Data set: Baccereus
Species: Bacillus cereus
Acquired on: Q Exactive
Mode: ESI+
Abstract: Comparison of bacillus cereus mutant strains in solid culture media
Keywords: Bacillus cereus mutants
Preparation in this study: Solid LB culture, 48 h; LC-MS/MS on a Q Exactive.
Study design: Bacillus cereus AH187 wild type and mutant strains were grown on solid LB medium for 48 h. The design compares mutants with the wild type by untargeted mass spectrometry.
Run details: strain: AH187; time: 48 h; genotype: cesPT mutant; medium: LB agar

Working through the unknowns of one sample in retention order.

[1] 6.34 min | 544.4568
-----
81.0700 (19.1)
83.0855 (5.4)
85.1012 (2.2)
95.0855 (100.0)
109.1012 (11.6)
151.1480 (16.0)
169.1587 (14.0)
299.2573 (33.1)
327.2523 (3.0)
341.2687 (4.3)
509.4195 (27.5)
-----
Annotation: Ion formula probably C31H62NO6+.
Peak assignments: m/z 81.0700 C6H9+; m/z 83.0855 C6H11+; m/z 95.0855 C7H11+; m/z 109.1012 C8H13+; m/z 151.1480 C11H19+; m/z 169.1587 C11H21O+; m/z 299.2573 C18H35O3+; m/z 341.2687 C20H37O4+; m/z 509.4195 C31H57O5+ loss of H2O + NH3

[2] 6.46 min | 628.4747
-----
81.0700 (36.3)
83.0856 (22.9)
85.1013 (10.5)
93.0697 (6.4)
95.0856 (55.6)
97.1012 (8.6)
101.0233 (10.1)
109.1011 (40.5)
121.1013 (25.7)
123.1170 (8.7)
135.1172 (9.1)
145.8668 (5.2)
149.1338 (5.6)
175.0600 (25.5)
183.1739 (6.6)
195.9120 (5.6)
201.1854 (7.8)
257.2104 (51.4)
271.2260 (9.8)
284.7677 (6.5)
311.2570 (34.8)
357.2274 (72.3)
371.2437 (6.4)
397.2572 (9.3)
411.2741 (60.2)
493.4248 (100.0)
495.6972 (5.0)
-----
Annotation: C35H66NO8+; most likely C35H62O8 as [M+NH4]+. No structure assigned. Likely class: Glycerolipids.
Peak assignments: m/z 81.0700 C6H9+; m/z 83.0856 C6H11+; m/z 85.1013 C6H13+; m/z 93.0697 C7H9+; m/z 95.0856 C7H11+; m/z 97.1012 C7H13+; m/z 101.0233 C4H5O3+; m/z 109.1011 C8H13+; m/z 121.1013 C9H13+; m/z 123.1170 C9H15+; m/z 135.1172 C10H15+; m/z 175.0600 C7H11O5+; m/z 183.1739 C12H23O+; m/z 201.1854 C12H25O2+; m/z 257.2104 C15H29O3+; m/z 271.2260 C16H31O3+; m/z 311.2570 C19H35O3+; m/z 357.2274 C19H33O6+; m/z 371.2437 C20H35O6+; m/z 397.2572 C22H37O6+; m/z 411.2741 C23H39O6+; m/z 493.4248 C31H57O4+

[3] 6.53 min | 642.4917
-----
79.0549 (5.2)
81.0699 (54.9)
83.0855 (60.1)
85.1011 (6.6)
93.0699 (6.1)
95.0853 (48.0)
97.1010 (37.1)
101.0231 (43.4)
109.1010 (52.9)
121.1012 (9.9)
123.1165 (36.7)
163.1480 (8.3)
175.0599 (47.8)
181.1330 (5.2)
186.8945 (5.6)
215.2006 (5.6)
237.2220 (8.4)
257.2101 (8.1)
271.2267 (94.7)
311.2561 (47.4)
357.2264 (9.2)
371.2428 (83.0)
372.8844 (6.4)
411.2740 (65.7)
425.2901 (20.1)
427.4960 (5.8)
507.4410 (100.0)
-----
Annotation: C36H68NO8+; most likely C36H64O8 as [M+NH4]+. No structure assigned. Likely class: Glycerolipids.
Peak assignments: m/z 79.0549 C6H7+; m/z 81.0699 C6H9+; m/z 83.0855 C6H11+; m/z 85.1011 C6H13+; m/z 93.0699 C7H9+; m/z 95.0853 C7H11+; m/z 97.1010 C7H13+; m/z 101.0231 C4H5O3+; m/z 109.1010 C8H13+; m/z 121.1012 C9H13+; m/z 123.1165 C9H15+; m/z 163.1480 C12H19+; m/z 175.0599 C7H11O5+; m/z 215.2006 C13H27O2+; m/z 237.2220 C16H29O+; m/z 257.2101 C15H29O3+; m/z 271.2267 C16H31O3+; m/z 357.2264 C19H33O6+; m/z 371.2428 C20H35O6+; m/z 411.2740 C23H39O6+; m/z 425.2901 C24H41O6+; m/z 507.4410 C32H59O4+

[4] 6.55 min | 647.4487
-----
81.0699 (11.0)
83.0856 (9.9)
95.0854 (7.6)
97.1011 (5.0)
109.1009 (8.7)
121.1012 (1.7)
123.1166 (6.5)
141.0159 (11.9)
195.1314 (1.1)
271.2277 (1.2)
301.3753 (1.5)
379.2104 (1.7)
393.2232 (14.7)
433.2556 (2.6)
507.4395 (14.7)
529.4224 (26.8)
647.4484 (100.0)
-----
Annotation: Ion formula probably C36H64NaO8+.
Peak assignments: m/z 81.0699 C6H9+; m/z 83.0856 C6H11+; m/z 95.0854 C7H11+; m/z 97.1011 C7H13+; m/z 109.1009 C8H13+; m/z 121.1012 C9H13+; m/z 123.1166 C9H15+; m/z 141.0159 C4H6NaO4+; m/z 379.2104 C21H31O6+; m/z 393.2232 C20H34NaO6+; m/z 433.2556 C23H38NaO6+; m/z 647.4484 C36H64NaO8+ precursor

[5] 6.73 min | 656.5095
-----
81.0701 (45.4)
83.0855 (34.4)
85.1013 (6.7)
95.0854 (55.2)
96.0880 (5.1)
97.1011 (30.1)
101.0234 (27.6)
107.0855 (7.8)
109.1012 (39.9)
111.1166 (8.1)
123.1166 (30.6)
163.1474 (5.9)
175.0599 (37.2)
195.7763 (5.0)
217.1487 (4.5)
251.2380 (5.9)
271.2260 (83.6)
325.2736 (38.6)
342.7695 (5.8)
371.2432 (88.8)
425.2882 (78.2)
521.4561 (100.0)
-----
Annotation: Ion formula probably C37H70NO8+.
Peak assignments: m/z 81.0701 C6H9+; m/z 83.0855 C6H11+; m/z 85.1013 C6H13+; m/z 95.0854 C7H11+; m/z 97.1011 C7H13+; m/z 101.0234 C4H5O3+; m/z 107.0855 C8H11+; m/z 109.1012 C8H13+; m/z 111.1166 C8H15+; m/z 123.1166 C9H15+; m/z 163.1474 C12H19+; m/z 175.0599 C7H11O5+; m/z 271.2260 C16H31O3+; m/z 325.2736 C20H37O3+; m/z 371.2432 C20H35O6+; m/z 425.2882 C24H41O6+; m/z 521.4561 C33H61O4+

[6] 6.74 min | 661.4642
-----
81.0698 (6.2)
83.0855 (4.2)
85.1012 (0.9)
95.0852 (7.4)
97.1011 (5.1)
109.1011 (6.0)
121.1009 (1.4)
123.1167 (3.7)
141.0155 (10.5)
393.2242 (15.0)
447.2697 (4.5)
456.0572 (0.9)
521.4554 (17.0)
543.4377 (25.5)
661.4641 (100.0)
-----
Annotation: Ion formula probably C37H66NaO8+.
Peak assignments: m/z 81.0698 C6H9+; m/z 83.0855 C6H11+; m/z 95.0852 C7H11+; m/z 97.1011 C7H13+; m/z 109.1011 C8H13+; m/z 121.1009 C9H13+; m/z 123.1167 C9H15+; m/z 141.0155 C4H6NaO4+; m/z 393.2242 C20H34NaO6+; m/z 447.2697 C24H40NaO6+; m/z 543.4377 C33H60NaO4+; m/z 661.4641 C37H66NaO8+ precursor

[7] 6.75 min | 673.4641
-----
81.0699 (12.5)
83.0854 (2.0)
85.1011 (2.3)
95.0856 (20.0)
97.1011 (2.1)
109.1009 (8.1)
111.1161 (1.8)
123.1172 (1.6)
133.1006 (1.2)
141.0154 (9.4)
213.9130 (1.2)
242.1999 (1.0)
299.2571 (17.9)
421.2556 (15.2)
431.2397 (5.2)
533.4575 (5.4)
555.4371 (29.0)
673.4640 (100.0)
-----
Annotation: C38H66NaO8+; most likely C38H66O8 as [M+Na]+. No structure assigned.
Peak assignments: m/z 81.0699 C6H9+; m/z 83.0854 C6H11+; m/z 85.1011 C6H13+; m/z 95.0856 C7H11+; m/z 97.1011 C7H13+; m/z 109.1009 C8H13+; m/z 111.1161 C8H15+; m/z 123.1172 C9H15+; m/z 133.1006 C10H13+; m/z 141.0154 C4H6NaO4+; m/z 299.2571 C18H35O3+; m/z 421.2556 C22H38NaO6+; m/z 431.2397 C23H36NaO6+; m/z 533.4575 C34H61O4+; m/z 555.4371 C34H60NaO4+; m/z 673.4640 C38H66NaO8+ precursor

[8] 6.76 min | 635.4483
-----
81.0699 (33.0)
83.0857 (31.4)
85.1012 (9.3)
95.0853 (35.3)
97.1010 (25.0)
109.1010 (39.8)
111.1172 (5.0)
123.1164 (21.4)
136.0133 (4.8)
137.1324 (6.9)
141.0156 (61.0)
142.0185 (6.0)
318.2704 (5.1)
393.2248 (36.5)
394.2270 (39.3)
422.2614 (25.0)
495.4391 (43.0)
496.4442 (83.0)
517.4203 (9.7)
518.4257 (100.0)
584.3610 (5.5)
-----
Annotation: Ion formula probably C35H64NaO8+.
Peak assignments: m/z 81.0699 C6H9+; m/z 83.0857 C6H11+; m/z 85.1012 C6H13+; m/z 95.0853 C7H11+; m/z 97.1010 C7H13+; m/z 109.1010 C8H13+; m/z 111.1172 C8H15+; m/z 123.1164 C9H15+; m/z 137.1324 C10H17+; m/z 141.0156 C4H6NaO4+; m/z 393.2248 C20H34NaO6+; m/z 517.4203 C31H58NaO4+

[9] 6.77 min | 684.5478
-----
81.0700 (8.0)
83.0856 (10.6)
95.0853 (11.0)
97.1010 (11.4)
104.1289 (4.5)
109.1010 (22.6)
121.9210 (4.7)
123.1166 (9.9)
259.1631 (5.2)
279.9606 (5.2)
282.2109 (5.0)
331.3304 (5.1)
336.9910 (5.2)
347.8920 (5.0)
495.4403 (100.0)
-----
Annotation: Fragments with one fitting formula: 123.1166 C9H15+, 109.1010 C8H13+, 97.1010 C7H13+, 95.0853 C7H11+, 83.0856 C6H11+, 81.0700 C6H9+. Formula: undetermined. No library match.

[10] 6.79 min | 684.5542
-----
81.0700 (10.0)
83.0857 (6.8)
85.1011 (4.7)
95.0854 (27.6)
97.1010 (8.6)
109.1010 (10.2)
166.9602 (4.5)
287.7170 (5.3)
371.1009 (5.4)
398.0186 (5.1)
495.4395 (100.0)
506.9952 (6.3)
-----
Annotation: Tentative formulas, best first: C43H74NO5+, score 0.57. The first would be C43H70O5 as [M+NH4]+. Under C43H74NO5+: main product ions: 495.4395 C31H59O4+, 109.1010 C8H13+, 97.1010 C7H13+, 95.0854 C7H11+, 85.1011 C6H13+, 83.0857 C6H11+, 81.0700 C6H9+. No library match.

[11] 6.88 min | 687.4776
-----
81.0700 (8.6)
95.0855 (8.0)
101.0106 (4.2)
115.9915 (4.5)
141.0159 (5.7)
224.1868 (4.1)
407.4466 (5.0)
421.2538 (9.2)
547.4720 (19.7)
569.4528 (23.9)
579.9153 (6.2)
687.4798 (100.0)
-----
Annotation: Ion formula probably C39H68NaO8+.
Peak assignments: m/z 81.0700 C6H9+; m/z 95.0855 C7H11+; m/z 141.0159 C4H6NaO4+; m/z 421.2538 C22H38NaO6+; m/z 547.4720 C35H63O4+; m/z 569.4528 C35H62NaO4+; m/z 687.4798 C39H68NaO8+ precursor

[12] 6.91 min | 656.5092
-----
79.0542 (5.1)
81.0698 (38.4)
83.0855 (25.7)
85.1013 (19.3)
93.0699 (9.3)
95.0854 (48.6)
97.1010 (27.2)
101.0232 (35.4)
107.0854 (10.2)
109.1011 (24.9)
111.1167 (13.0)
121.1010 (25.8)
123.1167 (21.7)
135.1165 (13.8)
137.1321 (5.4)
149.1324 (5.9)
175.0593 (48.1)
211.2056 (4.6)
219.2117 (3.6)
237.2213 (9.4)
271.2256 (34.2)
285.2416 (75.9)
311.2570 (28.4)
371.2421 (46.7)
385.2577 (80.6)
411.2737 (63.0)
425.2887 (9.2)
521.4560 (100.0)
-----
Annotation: C37H70NO8+; most likely C37H66O8 as [M+NH4]+. No structure assigned. Likely class: Glycerolipids.
Peak assignments: m/z 79.0542 C6H7+; m/z 81.0698 C6H9+; m/z 83.0855 C6H11+; m/z 85.1013 C6H13+; m/z 93.0699 C7H9+; m/z 95.0854 C7H11+; m/z 97.1010 C7H13+; m/z 101.0232 C4H5O3+; m/z 107.0854 C8H11+; m/z 109.1011 C8H13+; m/z 111.1167 C8H15+; m/z 121.1010 C9H13+; m/z 123.1167 C9H15+; m/z 135.1165 C10H15+; m/z 137.1321 C10H17+; m/z 149.1324 C11H17+; m/z 175.0593 C7H11O5+; m/z 211.2056 C14H27O+; m/z 237.2213 C16H29O+; m/z 271.2256 C16H31O3+; m/z 285.2416 C17H33O3+; m/z 311.2570 C19H35O3+; m/z 371.2421 C20H35O6+; m/z 385.2577 C21H37O6+; m/z 411.2737 C23H39O6+; m/z 425.2887 C24H41O6+; m/z 521.4560 C33H61O4+

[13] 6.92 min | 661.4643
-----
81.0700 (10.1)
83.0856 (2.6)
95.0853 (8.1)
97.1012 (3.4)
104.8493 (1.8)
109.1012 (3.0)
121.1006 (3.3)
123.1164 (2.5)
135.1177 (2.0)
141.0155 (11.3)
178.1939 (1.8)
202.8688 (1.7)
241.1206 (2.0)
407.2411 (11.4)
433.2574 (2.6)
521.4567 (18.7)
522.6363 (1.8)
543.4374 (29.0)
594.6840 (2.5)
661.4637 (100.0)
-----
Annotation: Ion formula probably C37H66NaO8+.
Peak assignments: m/z 81.0700 C6H9+; m/z 83.0856 C6H11+; m/z 95.0853 C7H11+; m/z 97.1012 C7H13+; m/z 109.1012 C8H13+; m/z 121.1006 C9H13+; m/z 123.1164 C9H15+; m/z 141.0155 C4H6NaO4+; m/z 241.1206 C14H18NaO2+; m/z 433.2574 C23H38NaO6+; m/z 521.4567 C33H61O4+; m/z 543.4374 C33H60NaO4+; m/z 661.4637 C37H66NaO8+ precursor

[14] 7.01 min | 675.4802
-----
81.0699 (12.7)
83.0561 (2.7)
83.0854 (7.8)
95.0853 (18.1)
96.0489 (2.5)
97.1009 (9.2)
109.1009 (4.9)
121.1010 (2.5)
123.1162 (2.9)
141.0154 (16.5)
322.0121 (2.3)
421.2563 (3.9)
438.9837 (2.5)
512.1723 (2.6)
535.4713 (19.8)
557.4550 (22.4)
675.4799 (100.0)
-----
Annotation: Ion formula probably C38H68NaO8+.
Peak assignments: m/z 81.0699 C6H9+; m/z 83.0854 C6H11+; m/z 95.0853 C7H11+; m/z 97.1009 C7H13+; m/z 109.1009 C8H13+; m/z 121.1010 C9H13+; m/z 123.1162 C9H15+; m/z 141.0154 C4H6NaO4+; m/z 675.4799 C38H68NaO8+ precursor

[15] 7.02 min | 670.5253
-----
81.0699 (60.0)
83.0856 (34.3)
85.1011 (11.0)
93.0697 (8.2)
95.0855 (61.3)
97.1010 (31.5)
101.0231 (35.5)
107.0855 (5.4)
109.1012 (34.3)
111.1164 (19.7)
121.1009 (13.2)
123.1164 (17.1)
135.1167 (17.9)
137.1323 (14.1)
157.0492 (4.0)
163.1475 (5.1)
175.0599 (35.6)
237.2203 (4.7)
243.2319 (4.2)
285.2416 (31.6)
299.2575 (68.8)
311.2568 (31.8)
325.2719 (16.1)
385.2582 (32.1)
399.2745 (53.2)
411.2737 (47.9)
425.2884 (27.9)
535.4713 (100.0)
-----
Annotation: C38H72NO8+; most likely C38H68O8 as [M+NH4]+. No structure assigned. Likely class: Glycerolipids.
Peak assignments: m/z 81.0699 C6H9+; m/z 83.0856 C6H11+; m/z 85.1011 C6H13+; m/z 93.0697 C7H9+; m/z 95.0855 C7H11+; m/z 97.1010 C7H13+; m/z 101.0231 C4H5O3+; m/z 107.0855 C8H11+; m/z 109.1012 C8H13+; m/z 111.1164 C8H15+; m/z 121.1009 C9H13+; m/z 123.1164 C9H15+; m/z 135.1167 C10H15+; m/z 137.1323 C10H17+; m/z 163.1475 C12H19+; m/z 175.0599 C7H11O5+; m/z 237.2203 C16H29O+; m/z 243.2319 C15H31O2+; m/z 285.2416 C17H33O3+; m/z 299.2575 C18H35O3+; m/z 311.2568 C19H35O3+; m/z 385.2582 C21H37O6+; m/z 399.2745 C22H39O6+; m/z 411.2737 C23H39O6+; m/z 425.2884 C24H41O6+; m/z 535.4713 C34H63O4+
